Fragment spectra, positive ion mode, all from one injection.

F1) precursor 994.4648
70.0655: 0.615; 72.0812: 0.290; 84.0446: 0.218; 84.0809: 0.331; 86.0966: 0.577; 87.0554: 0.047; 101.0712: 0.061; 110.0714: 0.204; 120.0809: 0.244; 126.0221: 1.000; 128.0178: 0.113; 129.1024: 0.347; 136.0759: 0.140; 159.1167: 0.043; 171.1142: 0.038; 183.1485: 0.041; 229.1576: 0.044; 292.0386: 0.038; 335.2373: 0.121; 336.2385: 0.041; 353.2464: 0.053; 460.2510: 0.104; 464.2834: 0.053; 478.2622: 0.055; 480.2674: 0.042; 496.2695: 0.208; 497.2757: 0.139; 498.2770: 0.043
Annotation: Low-mass fragments fit 136.0759 C8H10NO+, 120.0809 C8H10N+, 110.0714 C5H8N3+, 101.0712 C4H9N2O+, 86.0966 C5H12N+, 84.0809 C5H10N+, 84.0446 C4H6NO+, 72.0812 C4H10N+, 70.0655 C4H8N+. Often a marker: 120.0809 (phenylalanine immonium), 110.0714 (histidine immonium), 86.0966 (leucine or isoleucine immonium); isomers are possible. Formula: undetermined. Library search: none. Observed at 235 s.

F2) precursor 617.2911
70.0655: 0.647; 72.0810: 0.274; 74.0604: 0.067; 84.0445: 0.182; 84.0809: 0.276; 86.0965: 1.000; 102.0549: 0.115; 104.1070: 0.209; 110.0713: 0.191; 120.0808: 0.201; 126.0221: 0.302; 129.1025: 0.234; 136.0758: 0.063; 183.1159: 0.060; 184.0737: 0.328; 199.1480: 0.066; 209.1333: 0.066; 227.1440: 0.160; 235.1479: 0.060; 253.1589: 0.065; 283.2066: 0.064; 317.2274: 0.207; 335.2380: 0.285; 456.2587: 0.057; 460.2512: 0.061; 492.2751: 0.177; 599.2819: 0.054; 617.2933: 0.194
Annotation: Low-mass fragments fit 136.0758 C8H10NO+, 120.0808 C8H10N+, 110.0713 C5H8N3+, 104.1070 C5H14NO+, 102.0549 C4H8NO2+, 86.0965 C5H12N+, 84.0809 C5H10N+, 84.0445 C4H6NO+, 74.0604 C3H8NO+, 72.0810 C4H10N+, 70.0655 C4H8N+. Often a marker: 120.0808 (phenylalanine immonium), 110.0713 (histidine immonium), 104.1070 (choline); isomers are possible. Formula: undetermined. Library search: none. Observed at 236 s.

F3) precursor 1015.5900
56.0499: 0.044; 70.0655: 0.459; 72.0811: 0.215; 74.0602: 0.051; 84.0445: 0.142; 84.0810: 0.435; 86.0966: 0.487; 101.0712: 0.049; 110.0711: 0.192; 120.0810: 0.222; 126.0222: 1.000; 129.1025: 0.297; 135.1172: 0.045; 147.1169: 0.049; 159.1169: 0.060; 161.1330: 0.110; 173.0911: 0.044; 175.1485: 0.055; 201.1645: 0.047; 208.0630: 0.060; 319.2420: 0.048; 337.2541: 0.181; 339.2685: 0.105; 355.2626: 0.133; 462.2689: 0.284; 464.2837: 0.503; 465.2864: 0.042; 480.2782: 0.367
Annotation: Low-mass fragments fit 161.1330 C12H17+, 159.1169 C12H15+, 120.0810 C8H10N+, 110.0711 C5H8N3+, 86.0966 C5H12N+, 84.0810 C5H10N+, 84.0445 C4H6NO+, 74.0602 C3H8NO+, 72.0811 C4H10N+, 70.0655 C4H8N+. Often a marker: 120.0810 (phenylalanine immonium), 110.0711 (histidine immonium), 86.0966 (leucine or isoleucine immonium); isomers are possible. Formula: undetermined. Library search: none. Observed at 237 s.

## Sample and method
Organism or sample type: Mus musculus
Acquired on: Q Exactive
Run details: extract: methanol-water (1:1); method: reverse phase C18, positive ESI, Q Exactive; material: duodenum
Study: ABX 3D Mouse Plates 1-16
MassIVE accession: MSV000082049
